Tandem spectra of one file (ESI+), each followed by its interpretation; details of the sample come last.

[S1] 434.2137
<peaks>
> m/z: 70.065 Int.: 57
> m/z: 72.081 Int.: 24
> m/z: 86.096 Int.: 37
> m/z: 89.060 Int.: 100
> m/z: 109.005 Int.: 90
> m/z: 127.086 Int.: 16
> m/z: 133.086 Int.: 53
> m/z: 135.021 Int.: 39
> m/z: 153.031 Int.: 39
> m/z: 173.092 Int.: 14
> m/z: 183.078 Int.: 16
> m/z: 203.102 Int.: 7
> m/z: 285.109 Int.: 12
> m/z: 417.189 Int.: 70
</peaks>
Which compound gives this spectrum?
Tentative composition C16H37NO10P+. tR 2.0 min.
Peaks: m/z 417.189 C16H34O10P+ loss of NH3; m/z 285.109 C10H22O7P+; m/z 183.078 C6H16O4P+; m/z 153.031 C4H10O4P+; m/z 135.021 C4H8O3P+; m/z 109.005 C2H6O3P+; m/z 89.060 C4H9O2+

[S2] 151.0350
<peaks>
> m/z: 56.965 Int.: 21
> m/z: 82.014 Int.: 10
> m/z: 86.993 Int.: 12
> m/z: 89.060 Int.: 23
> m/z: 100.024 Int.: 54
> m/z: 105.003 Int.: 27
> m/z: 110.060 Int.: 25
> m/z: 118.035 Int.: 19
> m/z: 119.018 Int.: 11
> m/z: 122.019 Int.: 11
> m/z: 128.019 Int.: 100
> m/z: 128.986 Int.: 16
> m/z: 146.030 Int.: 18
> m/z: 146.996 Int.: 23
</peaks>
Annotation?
Probably not a sample metabolite as such: magnesium adduct ion, MgC5H7N2O2+. This scan alone may not settle the call. tR 2.0 min.

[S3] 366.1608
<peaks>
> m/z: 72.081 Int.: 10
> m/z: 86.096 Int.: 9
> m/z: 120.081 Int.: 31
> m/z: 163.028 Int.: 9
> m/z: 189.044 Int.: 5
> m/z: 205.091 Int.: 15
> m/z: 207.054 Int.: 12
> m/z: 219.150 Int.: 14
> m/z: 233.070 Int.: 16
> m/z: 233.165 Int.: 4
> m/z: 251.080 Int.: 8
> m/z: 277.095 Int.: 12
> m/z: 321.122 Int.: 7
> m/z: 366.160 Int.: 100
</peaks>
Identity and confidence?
Small ions: 120.081 C8H10N+, 86.096 C5H12N+, 72.081 C4H10N+. Often a marker: 120.081 (phenylalanine immonium), 86.096 (leucine or isoleucine immonium); isomers are possible. tR 2.0 min.

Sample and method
Sample origin: Homo sapiens
MS platform: Q Exactive
Study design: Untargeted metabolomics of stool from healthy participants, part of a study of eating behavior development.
Extract: ethanol-water (9:1)
Clinical group: healthy
Material: stool
Method: C18 RP-UHPLC, Q Exactive, positive mode
Study: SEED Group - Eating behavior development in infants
Tags: Metabolomics
MassIVE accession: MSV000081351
